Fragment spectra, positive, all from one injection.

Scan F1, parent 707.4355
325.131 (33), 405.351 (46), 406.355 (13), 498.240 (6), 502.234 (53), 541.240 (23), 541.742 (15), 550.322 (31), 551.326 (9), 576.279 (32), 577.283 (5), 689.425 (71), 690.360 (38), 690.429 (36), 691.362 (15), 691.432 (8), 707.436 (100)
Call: Composition C39H63O11+; not identified further. This scan alone may not settle the call.

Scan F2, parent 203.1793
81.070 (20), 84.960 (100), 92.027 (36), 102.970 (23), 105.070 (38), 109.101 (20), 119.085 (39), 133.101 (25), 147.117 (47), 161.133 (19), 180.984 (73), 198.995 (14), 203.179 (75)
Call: Composition C15H23+; not identified further.

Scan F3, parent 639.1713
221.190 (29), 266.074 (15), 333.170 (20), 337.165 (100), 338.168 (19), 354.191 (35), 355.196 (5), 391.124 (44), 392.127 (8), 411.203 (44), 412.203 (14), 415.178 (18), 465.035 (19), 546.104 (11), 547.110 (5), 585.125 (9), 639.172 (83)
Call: Composition C32H31O14+; not identified further. This scan alone may not settle the call.

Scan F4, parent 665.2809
97.029 (84, C5H5O2+), 133.101 (33, C10H13+), 137.096 (16, C9H13O+), 163.039 (100, C9H7O3+), 167.034 (34, C8H7O4+), 175.076 (14, C11H11O2+), 185.060 (13, C12H9O2+), 191.143 (14, C13H19O+), 203.071 (10, C12H11O3+), 209.154 (14, C13H21O2+), 213.055 (10, C13H9O3+), 231.066 (20, C13H11O4+), 277.071 (80, C14H13O6+), 295.081 (20, C14H15O7+)
Call: Ion formula probably C33H45O14+. Another ion of the same compound would help confirm this.

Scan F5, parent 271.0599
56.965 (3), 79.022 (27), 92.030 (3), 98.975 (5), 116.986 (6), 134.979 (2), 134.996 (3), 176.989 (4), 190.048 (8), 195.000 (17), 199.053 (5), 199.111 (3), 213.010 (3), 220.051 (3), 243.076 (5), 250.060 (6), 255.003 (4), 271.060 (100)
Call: Composition C15H11O5+; not identified further. This scan alone may not settle the call.

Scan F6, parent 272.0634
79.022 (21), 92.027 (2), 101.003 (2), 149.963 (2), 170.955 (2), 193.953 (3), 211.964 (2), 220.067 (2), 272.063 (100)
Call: Composition C15H11O5+; not identified further. What was isolated is the M+1 isotope of that ion.

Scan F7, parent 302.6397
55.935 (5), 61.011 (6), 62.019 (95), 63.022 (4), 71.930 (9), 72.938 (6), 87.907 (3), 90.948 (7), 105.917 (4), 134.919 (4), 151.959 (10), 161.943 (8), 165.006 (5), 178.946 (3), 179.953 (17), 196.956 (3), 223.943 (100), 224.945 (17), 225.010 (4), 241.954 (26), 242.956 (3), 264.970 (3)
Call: Likely inorganic or metal-containing ion.

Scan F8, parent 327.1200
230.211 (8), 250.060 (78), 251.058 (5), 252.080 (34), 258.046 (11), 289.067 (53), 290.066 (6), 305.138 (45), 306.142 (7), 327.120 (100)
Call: Composition C17H20NaO5+; not identified further. Another ion of the same compound would help confirm this.

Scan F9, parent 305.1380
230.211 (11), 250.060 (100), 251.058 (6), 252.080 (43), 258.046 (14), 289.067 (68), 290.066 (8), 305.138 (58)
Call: Composition C17H21O5+; not identified further. This scan alone may not settle the call. Some main peaks are unassigned, so the spectrum may be mixed.

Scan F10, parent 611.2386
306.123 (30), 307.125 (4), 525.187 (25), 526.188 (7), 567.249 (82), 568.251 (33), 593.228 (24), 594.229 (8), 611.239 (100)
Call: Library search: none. Formula: undetermined. Precursor loses H2O to 593.228, CO2 to 567.249.

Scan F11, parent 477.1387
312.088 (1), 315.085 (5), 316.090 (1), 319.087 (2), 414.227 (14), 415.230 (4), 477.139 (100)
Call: Composition C23H25O11+; not identified further. This scan alone may not settle the call.

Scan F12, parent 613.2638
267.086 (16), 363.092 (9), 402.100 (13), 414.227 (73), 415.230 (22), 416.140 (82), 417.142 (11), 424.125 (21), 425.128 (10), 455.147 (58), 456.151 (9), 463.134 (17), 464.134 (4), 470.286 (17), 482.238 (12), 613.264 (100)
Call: Ion formula probably C33H41O11+. This scan alone may not settle the call.

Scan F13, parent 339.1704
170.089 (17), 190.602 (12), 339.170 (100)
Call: Composition C20H23N2O3+; not identified further. This scan alone may not settle the call.

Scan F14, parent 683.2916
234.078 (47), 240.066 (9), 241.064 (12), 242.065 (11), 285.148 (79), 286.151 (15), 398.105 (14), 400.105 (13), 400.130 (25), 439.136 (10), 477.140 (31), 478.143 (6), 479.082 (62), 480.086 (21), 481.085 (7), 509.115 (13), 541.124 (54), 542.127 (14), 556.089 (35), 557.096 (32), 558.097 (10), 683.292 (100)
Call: Composition C33H47O15+; not identified further. This scan alone may not settle the call. Some main peaks are unassigned, so the spectrum may be mixed.

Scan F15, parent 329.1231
93.070 (45, C7H9+), 98.984 (26), 121.065 (52, C8H9O+), 149.060 (60, C9H9O2+), 167.071 (100, C9H11O3+)
Call: Ion C15H21O8+, likely [M+H]+ of C15H20O8; structure open. Class: Prenol lipids.

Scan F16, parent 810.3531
363.092 (5, C14H19O11+), 402.100 (8), 416.140 (51, C14H26NO13+), 417.142 (7), 455.147 (35), 456.151 (6), 463.134 (11), 470.286 (10), 613.264 (62, C33H41O11+), 614.267 (20), 615.269 (6), 631.199 (6), 632.202 (3), 687.232 (7), 765.129 (39), 766.132 (18), 767.134 (4), 775.316 (100, C39H51O16+ loss of H2O + NH3), 776.319 (43), 777.322 (13), 778.324 (3), 810.353 (35, C39H56NO17+ (precursor))
Call: Composition C39H56NO17+; not identified further. This scan alone may not settle the call.

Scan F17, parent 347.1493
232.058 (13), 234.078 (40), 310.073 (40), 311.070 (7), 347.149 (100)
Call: Ion formula probably C19H23O6+. This scan alone may not settle the call.

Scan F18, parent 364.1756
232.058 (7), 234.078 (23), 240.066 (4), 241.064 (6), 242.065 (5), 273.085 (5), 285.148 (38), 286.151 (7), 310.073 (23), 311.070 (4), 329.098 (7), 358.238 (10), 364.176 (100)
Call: Ion formula probably C19H26NO6+. This scan alone may not settle the call.

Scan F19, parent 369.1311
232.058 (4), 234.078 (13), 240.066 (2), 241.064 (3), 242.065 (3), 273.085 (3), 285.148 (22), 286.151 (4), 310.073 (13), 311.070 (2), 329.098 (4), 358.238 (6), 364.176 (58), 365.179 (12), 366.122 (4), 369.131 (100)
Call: Composition C19H22NaO6+; not identified further. This scan alone may not settle the call.

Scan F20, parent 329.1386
241.064 (1), 311.128 (2, C19H19O4+ loss of H2O), 329.139 (100, C19H21O5+ (precursor))
Call: Ion C19H21O5+, likely [M+H]+ of C19H20O5; structure open. This scan alone may not settle the call.

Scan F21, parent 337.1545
158.060 (15, C10H8NO+), 186.055 (49, C11H8NO2+), 337.154 (100, C20H21N2O3+ (precursor))
Call: Ion C20H21N2O3+, likely [M+H]+ of C20H20N2O3; structure open.

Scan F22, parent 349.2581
81.070 (57, C6H9+), 84.960 (56), 95.086 (69, C7H11+), 109.101 (68, C8H13+), 267.231 (57, C17H31O2+ loss of CH6O4), 313.236 (100)
Call: Composition C18H37O6+; not identified further.
Chance of each structure for C18H36O6 [M+H]+: 9,10,12,13-Tetrahydroxyoctadecanoic acid, CCCCCC(O)C(O)CC(O)C(O)CCCCCCCC(=O)O 20% | Tetrasclerol E, CCCC(O)C(O)CCC(O)C(O)CCCCCCCCC(=O)O 10% | 2,2,3,3-tetrahydroxyoctadecanoic acid, CCCCCCCCCCCCCCCC(O)(O)C(O)(O)C(=O)O 6% | none of these 64%
